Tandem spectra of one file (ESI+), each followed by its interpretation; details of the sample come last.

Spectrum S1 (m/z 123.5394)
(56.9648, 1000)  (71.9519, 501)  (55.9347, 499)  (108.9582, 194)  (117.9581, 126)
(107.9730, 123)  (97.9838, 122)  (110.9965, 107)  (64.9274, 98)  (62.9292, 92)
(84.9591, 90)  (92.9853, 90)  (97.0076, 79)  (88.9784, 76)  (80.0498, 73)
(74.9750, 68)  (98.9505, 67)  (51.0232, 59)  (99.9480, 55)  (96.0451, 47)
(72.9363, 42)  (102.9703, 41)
Likely inorganic or metal-containing ion. Eluted at 1.6 min.

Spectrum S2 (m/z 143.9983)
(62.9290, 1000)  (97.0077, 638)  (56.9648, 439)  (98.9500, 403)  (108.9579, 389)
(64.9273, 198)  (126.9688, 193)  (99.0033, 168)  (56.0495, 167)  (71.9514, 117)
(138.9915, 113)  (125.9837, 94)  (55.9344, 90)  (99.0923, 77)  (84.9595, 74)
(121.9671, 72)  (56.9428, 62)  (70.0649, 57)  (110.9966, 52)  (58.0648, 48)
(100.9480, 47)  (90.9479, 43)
Likely inorganic or metal-containing ion. Eluted at 1.7 min.

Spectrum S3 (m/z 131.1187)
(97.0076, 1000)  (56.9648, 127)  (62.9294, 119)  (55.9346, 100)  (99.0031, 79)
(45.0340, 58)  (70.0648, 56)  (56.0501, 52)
Tentative composition C6H15N2O+. This scan alone may not settle the call. Some main peaks are unassigned, so the spectrum may be mixed. Eluted at 1.7 min.

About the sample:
Source: Psiadia dentata
Study design: Leaves of the endemic Reunion Island plant Psiadia dentata were extracted with ethyl acetate and fractionated into isohexane and methanolic fractions. Fractions were profiled by UHPLC-QTOF MS/MS for molecular networking and dereplication of flavonoids, coumarins and diterpenoids.
This injection: material: leaves; method: MS/MS collision energy 40 eV, positive mode
Study: LC-MS/MS analysis of Psiadia dentata from Reunion Island
Tags: Psiadia, dentata, Reunion
